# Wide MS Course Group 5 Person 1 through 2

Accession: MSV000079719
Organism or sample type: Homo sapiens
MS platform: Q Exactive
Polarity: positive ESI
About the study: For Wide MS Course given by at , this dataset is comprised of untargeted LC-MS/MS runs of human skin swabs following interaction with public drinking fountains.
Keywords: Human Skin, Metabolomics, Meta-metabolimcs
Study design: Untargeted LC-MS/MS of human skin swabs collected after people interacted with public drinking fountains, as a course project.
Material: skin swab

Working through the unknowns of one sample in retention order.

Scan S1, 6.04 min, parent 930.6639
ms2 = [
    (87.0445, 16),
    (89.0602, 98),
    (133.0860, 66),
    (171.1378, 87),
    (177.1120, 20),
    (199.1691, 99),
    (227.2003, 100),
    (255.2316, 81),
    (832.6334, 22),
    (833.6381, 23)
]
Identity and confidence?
Low-mass fragments fit 133.0860 C6H13O3+, 89.0602 C4H9O2+, 87.0445 C4H7O2+.

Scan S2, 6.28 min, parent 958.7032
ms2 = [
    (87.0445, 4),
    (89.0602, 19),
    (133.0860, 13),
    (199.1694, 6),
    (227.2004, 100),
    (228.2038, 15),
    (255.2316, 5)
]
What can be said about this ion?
Low-mass fragments fit 133.0860 C6H13O3+, 89.0602 C4H9O2+.

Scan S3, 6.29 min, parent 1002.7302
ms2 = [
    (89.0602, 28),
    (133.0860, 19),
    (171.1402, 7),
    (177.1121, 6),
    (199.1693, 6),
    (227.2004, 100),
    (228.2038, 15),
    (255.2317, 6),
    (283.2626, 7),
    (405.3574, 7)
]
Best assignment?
Low-mass fragments fit 133.0860 C6H13O3+, 89.0602 C4H9O2+.

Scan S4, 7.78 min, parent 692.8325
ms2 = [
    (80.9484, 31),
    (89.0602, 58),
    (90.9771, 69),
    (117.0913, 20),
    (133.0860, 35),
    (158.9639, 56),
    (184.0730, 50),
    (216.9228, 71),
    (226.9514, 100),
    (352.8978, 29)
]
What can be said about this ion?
Likely inorganic or metal-containing ion. Confidence 0.80.

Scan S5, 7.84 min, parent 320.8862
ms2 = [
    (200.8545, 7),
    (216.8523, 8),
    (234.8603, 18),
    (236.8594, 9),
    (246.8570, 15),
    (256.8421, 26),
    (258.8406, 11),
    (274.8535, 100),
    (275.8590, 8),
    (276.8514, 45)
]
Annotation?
Likely inorganic or metal-containing ion. Confidence 0.80.

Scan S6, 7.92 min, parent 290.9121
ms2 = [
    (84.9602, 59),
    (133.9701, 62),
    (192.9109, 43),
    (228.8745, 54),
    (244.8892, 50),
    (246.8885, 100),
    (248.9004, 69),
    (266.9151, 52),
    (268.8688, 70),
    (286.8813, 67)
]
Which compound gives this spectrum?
Likely inorganic or metal-containing ion. Confidence 0.80.

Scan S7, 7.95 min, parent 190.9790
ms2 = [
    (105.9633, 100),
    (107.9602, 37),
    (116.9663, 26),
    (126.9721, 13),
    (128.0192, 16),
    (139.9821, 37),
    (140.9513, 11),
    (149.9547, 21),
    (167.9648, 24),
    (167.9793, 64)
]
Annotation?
Likely inorganic or metal-containing ion. Confidence 0.80.

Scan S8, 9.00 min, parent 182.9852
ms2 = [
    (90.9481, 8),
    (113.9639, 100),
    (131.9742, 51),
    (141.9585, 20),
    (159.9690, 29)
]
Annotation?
Likely inorganic or metal-containing ion. Confidence 0.80.
